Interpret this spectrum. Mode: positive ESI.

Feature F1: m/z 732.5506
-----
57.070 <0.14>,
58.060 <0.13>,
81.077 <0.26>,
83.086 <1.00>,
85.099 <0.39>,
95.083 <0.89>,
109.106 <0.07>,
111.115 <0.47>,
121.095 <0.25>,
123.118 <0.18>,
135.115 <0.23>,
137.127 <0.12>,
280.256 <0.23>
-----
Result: The ion is C40H79NO8P+. Some main peaks are unassigned, so the spectrum may be mixed. Eluted at 29.1 min.

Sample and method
Source: Streptomyces sp.
MS platform: 6530A Q-TOF LC/MS
Run details: latitude and longitude as deposited: 26.59 N, 102.03 W
Title: Mexican Actinobacterial Isolates
Repository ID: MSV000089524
